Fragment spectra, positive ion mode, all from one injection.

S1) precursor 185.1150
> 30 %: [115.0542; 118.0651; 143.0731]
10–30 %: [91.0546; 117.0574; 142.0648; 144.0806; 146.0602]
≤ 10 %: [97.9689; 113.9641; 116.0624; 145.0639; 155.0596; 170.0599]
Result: No confident formula. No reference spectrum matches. Elutes at 73 s.

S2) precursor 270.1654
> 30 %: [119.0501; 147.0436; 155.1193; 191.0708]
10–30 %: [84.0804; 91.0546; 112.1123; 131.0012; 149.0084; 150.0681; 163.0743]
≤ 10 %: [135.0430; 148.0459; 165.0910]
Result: Fragments with one fitting formula: 112.1123 C7H14N+, 91.0546 C7H7+, 84.0804 C5H10N+. No confident formula. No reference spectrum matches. Elutes at 220 s.

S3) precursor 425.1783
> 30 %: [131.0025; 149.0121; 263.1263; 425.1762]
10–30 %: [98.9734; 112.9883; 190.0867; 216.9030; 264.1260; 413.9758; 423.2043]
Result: Ion formula probably C19H30NaO9+. Another ion of the same compound would help confirm this. Much of the strong signal is not assigned to this ion. Elutes at 222 s.

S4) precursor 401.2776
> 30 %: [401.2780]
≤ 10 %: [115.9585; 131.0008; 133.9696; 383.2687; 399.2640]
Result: Ion formula probably C22H38N2NaO3+. Another ion of the same compound would help confirm this. Elutes at 326 s.

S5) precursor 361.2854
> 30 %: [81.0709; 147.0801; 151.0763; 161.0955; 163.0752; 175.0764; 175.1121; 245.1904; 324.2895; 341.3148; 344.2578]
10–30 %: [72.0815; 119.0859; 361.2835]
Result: Ion formula probably C22H37N2O2+. Elutes at 328 s.
Peak assignments: m/z 361.2835 C22H37N2O2+ (precursor) | m/z 344.2578 C22H34NO2+ | m/z 245.1904 C17H25O+ | m/z 175.1121 C12H15O+ | m/z 175.0764 C11H11O2+ | m/z 163.0752 C10H11O2+ | m/z 161.0955 C11H13O+ | m/z 151.0763 C9H11O2+ | m/z 147.0801 C10H11O+ | m/z 119.0859 C9H11+ | m/z 72.0815 C4H10N+

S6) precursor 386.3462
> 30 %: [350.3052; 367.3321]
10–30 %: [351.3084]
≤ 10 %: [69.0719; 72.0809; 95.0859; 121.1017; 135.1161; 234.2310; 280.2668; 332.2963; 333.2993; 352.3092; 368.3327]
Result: Fragments with one fitting formula: 121.1017 C9H13+, 95.0859 C7H11+, 72.0809 C4H10N+. No confident formula. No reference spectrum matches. Elutes at 343 s.

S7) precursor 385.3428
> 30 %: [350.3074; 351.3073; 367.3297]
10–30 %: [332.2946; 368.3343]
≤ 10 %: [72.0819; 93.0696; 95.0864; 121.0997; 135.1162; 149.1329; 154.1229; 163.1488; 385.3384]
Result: Fragments with one fitting formula: 149.1329 C11H17+, 93.0696 C7H9+. No confident formula. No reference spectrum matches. Elutes at 345 s.

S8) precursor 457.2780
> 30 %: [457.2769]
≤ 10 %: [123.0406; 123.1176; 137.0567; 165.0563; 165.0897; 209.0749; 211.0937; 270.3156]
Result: Ion formula probably C22H42NaO8+. A better scan would help confirm this. Elutes at 627 s.

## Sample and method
Source given for the study: food metagenome
Instrument: maXis
Sample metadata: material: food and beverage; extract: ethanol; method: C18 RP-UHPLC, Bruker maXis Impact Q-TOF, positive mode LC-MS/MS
Dataset: Global Foodomics dataset 3500
MassIVE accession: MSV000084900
